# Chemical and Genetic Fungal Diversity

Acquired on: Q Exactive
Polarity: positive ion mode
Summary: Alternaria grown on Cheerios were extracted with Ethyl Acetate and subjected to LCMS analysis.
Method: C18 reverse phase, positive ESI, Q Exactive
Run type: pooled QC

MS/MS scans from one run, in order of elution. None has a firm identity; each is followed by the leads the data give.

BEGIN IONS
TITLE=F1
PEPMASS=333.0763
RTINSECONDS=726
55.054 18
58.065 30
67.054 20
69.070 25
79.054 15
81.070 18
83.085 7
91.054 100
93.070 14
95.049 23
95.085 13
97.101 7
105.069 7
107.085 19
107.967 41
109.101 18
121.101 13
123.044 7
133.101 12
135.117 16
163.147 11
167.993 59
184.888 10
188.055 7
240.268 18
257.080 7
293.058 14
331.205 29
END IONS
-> Ion formula probably C20H13O5+. This spectrum alone may not be enough to confirm it.

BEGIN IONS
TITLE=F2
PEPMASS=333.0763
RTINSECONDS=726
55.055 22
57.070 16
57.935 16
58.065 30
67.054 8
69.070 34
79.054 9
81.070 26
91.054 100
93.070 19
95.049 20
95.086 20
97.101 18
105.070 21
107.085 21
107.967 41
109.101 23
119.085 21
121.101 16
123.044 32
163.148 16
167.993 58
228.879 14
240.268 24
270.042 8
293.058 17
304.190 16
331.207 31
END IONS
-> Ion formula probably C20H13O5+. This spectrum alone may not be enough to confirm it.

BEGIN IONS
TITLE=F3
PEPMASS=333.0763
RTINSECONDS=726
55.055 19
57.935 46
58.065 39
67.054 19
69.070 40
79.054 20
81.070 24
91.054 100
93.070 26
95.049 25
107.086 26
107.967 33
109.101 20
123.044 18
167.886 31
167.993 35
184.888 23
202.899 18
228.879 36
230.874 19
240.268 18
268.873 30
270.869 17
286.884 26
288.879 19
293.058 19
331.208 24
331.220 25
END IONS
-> Ion formula probably C20H13O5+. This spectrum alone may not be enough to confirm it. Some main peaks are unassigned, so the spectrum may be mixed.

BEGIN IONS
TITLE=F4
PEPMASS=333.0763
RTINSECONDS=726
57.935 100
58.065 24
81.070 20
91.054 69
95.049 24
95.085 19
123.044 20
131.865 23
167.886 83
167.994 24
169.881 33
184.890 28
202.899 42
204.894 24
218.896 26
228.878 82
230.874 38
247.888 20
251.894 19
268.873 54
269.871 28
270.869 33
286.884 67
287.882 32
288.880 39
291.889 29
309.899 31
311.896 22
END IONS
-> Ion formula probably C20H13O5+. This spectrum alone may not be enough to confirm it. Some main peaks are unassigned, so the spectrum may be mixed.

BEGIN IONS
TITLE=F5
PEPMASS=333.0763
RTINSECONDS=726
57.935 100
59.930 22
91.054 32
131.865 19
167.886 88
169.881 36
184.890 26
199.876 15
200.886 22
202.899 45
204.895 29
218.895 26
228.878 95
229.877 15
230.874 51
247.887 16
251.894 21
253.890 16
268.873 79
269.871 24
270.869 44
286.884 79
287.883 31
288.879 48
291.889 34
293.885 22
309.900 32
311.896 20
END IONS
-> By mass alone: 91.054 C7H7+. Often a marker: 91.054 (benzyl or tropylium); isomers are possible. Formula: undetermined. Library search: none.

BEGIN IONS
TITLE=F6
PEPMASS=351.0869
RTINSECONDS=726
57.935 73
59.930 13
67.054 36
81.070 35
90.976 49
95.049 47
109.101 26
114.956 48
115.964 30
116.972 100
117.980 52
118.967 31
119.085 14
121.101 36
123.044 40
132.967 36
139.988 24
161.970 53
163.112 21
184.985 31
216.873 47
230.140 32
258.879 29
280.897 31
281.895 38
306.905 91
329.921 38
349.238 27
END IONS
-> By mass alone: 123.044 C7H7O2+, 121.101 C9H13+, 119.085 C9H11+, 109.101 C8H13+, 81.070 C6H9+, 67.054 C5H7+. Formula: undetermined. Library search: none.

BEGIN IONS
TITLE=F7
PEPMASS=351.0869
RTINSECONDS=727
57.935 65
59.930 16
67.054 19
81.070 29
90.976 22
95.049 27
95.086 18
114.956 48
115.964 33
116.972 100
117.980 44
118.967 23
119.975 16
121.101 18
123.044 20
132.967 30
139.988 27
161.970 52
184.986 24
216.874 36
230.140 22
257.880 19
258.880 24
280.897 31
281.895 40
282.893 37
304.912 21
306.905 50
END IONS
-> By mass alone: 121.101 C9H13+, 95.086 C7H11+, 81.070 C6H9+, 67.054 C5H7+. Formula: undetermined. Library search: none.

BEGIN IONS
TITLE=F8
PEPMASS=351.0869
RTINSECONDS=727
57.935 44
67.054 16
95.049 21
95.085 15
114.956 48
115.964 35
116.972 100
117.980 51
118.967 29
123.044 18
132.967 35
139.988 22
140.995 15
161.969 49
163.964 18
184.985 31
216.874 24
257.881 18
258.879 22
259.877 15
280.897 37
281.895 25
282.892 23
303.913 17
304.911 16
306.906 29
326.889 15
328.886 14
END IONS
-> By mass alone: 95.085 C7H11+, 95.049 C6H7O+, 67.054 C5H7+. Formula: undetermined. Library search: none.

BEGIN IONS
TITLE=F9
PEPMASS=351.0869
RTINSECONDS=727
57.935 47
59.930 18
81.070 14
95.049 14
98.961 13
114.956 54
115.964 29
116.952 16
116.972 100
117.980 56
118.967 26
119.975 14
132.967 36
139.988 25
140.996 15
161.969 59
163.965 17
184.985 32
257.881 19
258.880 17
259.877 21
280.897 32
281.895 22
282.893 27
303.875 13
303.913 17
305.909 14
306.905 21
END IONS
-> By mass alone: 81.070 C6H9+. Formula: undetermined. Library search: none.

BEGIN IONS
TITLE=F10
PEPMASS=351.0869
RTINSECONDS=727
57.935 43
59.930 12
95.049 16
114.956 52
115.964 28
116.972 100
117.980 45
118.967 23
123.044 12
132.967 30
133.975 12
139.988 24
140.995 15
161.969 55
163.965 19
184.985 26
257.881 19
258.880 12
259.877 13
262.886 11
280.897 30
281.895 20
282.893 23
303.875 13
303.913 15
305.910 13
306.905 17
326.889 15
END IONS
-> By mass alone: 123.044 C7H7O2+. Formula: undetermined. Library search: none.

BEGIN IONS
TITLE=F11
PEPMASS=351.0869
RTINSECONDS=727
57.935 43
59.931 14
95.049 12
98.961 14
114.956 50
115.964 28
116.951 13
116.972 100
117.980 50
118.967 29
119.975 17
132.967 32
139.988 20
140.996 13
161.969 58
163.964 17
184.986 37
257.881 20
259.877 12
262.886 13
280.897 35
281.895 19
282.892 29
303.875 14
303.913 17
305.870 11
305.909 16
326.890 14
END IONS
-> Formula: undetermined. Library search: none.

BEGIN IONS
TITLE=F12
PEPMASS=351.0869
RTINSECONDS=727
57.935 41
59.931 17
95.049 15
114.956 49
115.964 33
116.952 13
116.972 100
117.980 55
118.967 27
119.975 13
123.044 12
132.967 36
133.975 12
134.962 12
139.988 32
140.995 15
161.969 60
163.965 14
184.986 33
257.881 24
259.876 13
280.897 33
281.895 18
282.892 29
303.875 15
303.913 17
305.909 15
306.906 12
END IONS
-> Formula: undetermined. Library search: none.

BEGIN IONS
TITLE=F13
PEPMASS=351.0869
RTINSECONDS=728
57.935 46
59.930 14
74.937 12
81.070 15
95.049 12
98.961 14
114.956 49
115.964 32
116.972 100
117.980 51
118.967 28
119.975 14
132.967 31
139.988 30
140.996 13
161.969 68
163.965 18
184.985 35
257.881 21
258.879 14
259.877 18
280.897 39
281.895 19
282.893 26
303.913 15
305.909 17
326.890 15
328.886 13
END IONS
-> By mass alone: 81.070 C6H9+. Formula: undetermined. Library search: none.

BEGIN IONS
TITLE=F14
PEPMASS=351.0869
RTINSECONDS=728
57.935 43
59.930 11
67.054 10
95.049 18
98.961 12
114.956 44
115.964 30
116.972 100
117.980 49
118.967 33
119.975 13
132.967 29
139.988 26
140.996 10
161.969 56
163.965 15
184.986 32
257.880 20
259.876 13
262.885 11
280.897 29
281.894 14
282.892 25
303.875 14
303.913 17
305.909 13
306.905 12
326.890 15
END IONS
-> By mass alone: 67.054 C5H7+. Formula: undetermined. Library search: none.

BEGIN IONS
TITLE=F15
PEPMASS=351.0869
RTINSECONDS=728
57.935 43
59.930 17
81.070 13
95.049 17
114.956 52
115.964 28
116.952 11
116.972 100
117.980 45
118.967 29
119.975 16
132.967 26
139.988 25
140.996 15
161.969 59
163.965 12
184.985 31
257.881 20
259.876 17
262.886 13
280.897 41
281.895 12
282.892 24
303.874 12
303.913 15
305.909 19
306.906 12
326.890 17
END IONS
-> By mass alone: 95.049 C6H7O+, 81.070 C6H9+. Formula: undetermined. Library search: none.

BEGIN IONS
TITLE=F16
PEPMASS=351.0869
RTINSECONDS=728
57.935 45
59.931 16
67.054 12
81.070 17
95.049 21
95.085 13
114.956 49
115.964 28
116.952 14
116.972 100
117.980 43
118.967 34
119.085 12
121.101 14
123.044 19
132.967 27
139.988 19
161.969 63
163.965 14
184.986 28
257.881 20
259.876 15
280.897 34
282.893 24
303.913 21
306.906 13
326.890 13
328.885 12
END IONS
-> By mass alone: 121.101 C9H13+, 119.085 C9H11+, 95.085 C7H11+, 81.070 C6H9+, 67.054 C5H7+. Formula: undetermined. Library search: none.

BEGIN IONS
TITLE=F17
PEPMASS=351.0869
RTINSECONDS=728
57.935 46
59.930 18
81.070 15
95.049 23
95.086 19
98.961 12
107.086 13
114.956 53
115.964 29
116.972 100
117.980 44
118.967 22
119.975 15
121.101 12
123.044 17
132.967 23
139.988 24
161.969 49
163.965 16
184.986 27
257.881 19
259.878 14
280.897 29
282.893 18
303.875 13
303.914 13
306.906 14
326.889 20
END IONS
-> By mass alone: 123.044 C7H7O2+, 121.101 C9H13+, 107.086 C8H11+, 95.086 C7H11+, 81.070 C6H9+. Formula: undetermined. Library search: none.

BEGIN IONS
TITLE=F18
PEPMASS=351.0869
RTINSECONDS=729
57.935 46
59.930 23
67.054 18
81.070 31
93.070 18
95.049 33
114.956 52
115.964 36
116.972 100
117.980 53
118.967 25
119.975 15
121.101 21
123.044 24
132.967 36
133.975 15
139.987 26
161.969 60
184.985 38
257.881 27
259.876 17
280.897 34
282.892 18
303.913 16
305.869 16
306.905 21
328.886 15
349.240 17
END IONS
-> By mass alone: 121.101 C9H13+, 93.070 C7H9+, 81.070 C6H9+, 67.054 C5H7+. Formula: undetermined. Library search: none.

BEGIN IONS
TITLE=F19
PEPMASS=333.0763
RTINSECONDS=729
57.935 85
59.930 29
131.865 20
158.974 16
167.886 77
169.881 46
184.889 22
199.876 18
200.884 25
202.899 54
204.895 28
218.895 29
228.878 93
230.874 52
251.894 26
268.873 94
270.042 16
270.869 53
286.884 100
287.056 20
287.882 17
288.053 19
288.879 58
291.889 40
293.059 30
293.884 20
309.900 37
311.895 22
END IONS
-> Ion formula probably C20H13O5+. This spectrum alone may not be enough to confirm it. Some main peaks are unassigned, so the spectrum may be mixed.
